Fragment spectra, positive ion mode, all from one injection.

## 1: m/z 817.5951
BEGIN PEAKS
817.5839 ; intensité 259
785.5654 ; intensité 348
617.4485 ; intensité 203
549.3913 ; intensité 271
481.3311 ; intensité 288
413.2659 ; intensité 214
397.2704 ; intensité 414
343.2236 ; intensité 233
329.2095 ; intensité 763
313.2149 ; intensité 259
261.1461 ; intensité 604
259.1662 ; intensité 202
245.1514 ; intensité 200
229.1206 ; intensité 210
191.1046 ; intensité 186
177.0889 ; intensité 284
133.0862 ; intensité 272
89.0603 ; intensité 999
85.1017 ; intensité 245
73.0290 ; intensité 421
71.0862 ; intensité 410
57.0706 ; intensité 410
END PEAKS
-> By mass alone: 89.0603 C4H9O2+, 85.1017 C6H13+, 73.0290 C3H5O2+, 71.0862 C5H11+. Often a marker: 89.0603 (polyethylene glycol unit); isomers are possible. RT = 495 s

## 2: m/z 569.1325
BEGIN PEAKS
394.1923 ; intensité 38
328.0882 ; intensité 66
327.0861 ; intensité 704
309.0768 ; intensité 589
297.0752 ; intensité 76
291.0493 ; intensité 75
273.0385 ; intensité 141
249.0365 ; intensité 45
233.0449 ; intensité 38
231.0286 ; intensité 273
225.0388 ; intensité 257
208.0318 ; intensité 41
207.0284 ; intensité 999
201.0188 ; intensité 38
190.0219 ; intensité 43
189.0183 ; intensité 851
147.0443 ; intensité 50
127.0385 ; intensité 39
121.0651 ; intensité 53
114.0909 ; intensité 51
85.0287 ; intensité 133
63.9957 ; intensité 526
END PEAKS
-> By mass alone: 121.0651 C8H9O+, 85.0287 C4H5O2+. RT = 148 s

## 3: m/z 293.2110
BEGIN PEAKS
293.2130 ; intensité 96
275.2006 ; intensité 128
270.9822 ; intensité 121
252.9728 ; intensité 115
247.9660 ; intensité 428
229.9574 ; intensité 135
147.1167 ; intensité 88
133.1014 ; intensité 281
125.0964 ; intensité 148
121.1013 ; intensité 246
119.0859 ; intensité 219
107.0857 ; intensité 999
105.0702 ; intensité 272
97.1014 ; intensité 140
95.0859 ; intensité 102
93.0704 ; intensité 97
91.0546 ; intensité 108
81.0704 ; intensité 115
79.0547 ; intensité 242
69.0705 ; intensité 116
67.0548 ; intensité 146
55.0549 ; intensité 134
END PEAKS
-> By mass alone: 147.1167 C11H15+, 125.0964 C8H13O+, 119.0859 C9H11+, 107.0857 C8H11+, 105.0702 C8H9+, 97.1014 C7H13+, 95.0859 C7H11+, 93.0704 C7H9+, 91.0546 C7H7+, 81.0704 C6H9+, 79.0547 C6H7+, 69.0705 C5H9+, 67.0548 C5H7+, 55.0549 C4H7+. RT = 235 s

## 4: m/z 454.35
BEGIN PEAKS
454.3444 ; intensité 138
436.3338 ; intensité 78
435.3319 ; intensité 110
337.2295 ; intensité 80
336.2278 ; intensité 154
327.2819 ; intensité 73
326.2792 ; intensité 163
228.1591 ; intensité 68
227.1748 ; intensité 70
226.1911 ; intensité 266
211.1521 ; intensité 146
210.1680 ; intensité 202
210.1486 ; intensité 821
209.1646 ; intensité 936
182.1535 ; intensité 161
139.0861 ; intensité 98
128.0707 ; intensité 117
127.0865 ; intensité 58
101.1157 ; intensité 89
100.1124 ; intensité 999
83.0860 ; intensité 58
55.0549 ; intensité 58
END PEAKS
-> By mass alone: 128.0707 C6H10NO2+, 127.0865 C6H11N2O+, 100.1124 C6H14N+, 83.0860 C6H11+, 55.0549 C4H7+. RT = 122 s

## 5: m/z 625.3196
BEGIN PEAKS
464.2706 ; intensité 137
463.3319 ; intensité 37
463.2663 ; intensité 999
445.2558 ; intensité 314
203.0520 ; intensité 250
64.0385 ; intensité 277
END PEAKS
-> Unknown. RT = 329 s

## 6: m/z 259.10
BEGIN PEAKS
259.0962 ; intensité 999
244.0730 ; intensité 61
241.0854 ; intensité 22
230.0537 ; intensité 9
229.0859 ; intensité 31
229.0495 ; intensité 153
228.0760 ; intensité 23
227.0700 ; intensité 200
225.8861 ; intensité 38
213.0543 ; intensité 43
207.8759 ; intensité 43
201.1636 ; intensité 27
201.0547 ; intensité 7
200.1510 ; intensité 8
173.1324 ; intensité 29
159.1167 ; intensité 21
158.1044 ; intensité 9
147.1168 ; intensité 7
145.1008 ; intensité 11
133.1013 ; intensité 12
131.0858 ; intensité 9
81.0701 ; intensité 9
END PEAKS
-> By mass alone: 145.1008 C11H13+. RT = 280 s

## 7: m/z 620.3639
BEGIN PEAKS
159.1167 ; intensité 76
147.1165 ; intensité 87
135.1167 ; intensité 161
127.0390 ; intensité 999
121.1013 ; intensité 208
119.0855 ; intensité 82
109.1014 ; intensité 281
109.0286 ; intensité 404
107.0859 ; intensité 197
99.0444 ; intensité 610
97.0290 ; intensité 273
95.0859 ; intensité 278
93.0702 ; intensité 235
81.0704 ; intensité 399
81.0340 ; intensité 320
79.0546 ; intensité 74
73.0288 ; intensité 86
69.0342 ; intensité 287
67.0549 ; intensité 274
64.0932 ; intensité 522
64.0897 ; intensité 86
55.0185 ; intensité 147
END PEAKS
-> By mass alone: 159.1167 C12H15+, 147.1165 C11H15+, 127.0390 C6H7O3+, 119.0855 C9H11+, 109.1014 C8H13+, 109.0286 C6H5O2+, 107.0859 C8H11+, 99.0444 C5H7O2+, 97.0290 C5H5O2+, 95.0859 C7H11+, 93.0702 C7H9+, 81.0704 C6H9+, 81.0340 C5H5O+, 79.0546 C6H7+, 73.0288 C3H5O2+, 69.0342 C4H5O+, 67.0549 C5H7+, 55.0185 C3H3O+. RT = 329 s

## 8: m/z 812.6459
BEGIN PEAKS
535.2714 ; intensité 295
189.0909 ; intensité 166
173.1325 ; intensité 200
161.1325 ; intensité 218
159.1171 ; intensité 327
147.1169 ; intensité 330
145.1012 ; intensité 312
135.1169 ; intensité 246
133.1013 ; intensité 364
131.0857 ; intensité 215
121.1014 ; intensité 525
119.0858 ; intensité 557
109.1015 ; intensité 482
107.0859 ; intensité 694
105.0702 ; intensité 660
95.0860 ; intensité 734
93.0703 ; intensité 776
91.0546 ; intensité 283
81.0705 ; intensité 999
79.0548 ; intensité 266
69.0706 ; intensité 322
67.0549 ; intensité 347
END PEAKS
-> By mass alone: 173.1325 C13H17+, 161.1325 C12H17+, 159.1171 C12H15+, 147.1169 C11H15+, 145.1012 C11H13+, 131.0857 C10H11+, 119.0858 C9H11+, 109.1015 C8H13+, 107.0859 C8H11+, 105.0702 C8H9+, 95.0860 C7H11+, 93.0703 C7H9+, 91.0546 C7H7+, 81.0705 C6H9+, 79.0548 C6H7+, 69.0706 C5H9+, 67.0549 C5H7+. Often a marker: 91.0546 (benzyl or tropylium); isomers are possible. RT = 506 s

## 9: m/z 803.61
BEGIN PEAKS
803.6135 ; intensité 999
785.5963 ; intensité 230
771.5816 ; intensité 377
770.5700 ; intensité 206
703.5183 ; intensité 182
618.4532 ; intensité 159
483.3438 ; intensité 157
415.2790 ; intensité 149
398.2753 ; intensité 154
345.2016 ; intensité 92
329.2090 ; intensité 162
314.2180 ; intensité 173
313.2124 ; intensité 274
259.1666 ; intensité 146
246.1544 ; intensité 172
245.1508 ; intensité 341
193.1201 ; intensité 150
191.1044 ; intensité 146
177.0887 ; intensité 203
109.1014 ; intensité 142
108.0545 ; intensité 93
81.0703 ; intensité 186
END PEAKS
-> By mass alone: 109.1014 C8H13+, 81.0703 C6H9+. RT = 509 s

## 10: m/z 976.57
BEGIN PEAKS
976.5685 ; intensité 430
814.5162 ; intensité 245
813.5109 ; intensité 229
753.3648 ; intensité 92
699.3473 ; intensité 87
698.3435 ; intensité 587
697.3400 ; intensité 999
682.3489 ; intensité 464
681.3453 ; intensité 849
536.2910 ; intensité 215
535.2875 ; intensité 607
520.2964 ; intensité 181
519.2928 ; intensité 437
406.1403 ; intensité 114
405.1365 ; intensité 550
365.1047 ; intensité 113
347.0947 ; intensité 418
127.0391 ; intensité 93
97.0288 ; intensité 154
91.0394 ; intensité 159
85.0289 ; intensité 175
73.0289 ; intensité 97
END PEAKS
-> By mass alone: 127.0391 C6H7O3+, 97.0288 C5H5O2+, 91.0394 C3H7O3+, 85.0289 C4H5O2+, 73.0289 C3H5O2+. RT = 451 s

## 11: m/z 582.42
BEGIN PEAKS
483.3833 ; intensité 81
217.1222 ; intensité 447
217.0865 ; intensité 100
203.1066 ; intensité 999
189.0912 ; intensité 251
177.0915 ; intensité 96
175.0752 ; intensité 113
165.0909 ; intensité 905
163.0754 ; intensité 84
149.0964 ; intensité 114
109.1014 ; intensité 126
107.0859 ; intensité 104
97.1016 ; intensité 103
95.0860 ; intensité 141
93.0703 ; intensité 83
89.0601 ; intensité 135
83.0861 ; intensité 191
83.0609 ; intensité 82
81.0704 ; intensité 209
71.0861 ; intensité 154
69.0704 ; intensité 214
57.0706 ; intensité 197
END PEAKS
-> By mass alone: 149.0964 C10H13O+, 109.1014 C8H13+, 107.0859 C8H11+, 97.1016 C7H13+, 95.0860 C7H11+, 93.0703 C7H9+, 89.0601 C4H9O2+, 83.0861 C6H11+, 83.0609 C4H7N2+, 81.0704 C6H9+, 71.0861 C5H11+, 69.0704 C5H9+, 57.0706 C4H9+. RT = 541 s

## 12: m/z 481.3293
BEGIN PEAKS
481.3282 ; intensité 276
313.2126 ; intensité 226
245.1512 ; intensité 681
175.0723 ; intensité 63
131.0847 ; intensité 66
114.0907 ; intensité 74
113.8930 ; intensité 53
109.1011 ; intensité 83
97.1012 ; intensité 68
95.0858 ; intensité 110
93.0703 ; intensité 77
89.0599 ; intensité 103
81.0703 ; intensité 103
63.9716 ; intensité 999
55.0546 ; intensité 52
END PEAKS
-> By mass alone: 109.1011 C8H13+, 97.1012 C7H13+, 95.0858 C7H11+, 93.0703 C7H9+, 89.0599 C4H9O2+, 81.0703 C6H9+, 55.0546 C4H7+. RT = 386 s

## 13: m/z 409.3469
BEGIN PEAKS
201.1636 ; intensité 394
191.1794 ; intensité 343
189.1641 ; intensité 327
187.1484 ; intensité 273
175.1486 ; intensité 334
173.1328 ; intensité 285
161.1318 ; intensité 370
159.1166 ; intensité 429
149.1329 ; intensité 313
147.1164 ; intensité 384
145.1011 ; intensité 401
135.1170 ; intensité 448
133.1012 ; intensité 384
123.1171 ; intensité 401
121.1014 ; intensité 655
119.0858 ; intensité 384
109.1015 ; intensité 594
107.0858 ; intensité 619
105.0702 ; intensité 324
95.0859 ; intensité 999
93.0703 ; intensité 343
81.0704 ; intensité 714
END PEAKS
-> By mass alone: 173.1328 C13H17+, 159.1166 C12H15+, 149.1329 C11H17+, 145.1011 C11H13+, 123.1171 C9H15+, 119.0858 C9H11+, 109.1015 C8H13+, 107.0858 C8H11+, 105.0702 C8H9+, 95.0859 C7H11+, 93.0703 C7H9+, 81.0704 C6H9+. RT = 307 s

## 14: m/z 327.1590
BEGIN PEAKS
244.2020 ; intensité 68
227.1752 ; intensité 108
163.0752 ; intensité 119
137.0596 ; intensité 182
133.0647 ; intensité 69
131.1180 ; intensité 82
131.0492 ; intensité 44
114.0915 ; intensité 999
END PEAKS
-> By mass alone: 131.1180 C6H15N2O+, 114.0915 C6H12NO+. RT = 130 s

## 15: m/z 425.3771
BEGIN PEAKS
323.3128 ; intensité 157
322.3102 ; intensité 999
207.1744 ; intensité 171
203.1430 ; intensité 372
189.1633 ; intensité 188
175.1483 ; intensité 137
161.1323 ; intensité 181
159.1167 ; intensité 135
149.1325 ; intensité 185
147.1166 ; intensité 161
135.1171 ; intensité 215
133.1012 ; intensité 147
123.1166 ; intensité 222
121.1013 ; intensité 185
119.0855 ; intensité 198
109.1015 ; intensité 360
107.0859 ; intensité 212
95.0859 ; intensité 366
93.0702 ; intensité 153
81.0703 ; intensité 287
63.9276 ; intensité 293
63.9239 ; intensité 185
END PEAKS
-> By mass alone: 161.1323 C12H17+, 159.1167 C12H15+, 149.1325 C11H17+, 147.1166 C11H15+, 123.1166 C9H15+, 119.0855 C9H11+, 109.1015 C8H13+, 107.0859 C8H11+, 95.0859 C7H11+, 93.0702 C7H9+, 81.0703 C6H9+. RT = 361 s

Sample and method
Source: Euphorbiaceae
Mass spectrometer: Q-Exactive Plus
Preparation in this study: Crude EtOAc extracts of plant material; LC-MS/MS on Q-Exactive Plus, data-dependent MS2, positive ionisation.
Material: plant crude extract
Extract: ethyl acetate
Setting: New Caledonia
Method: Q-Exactive Plus, ddMS2, positive mode
Dataset: New Caledonian Euphorbiaceae part2
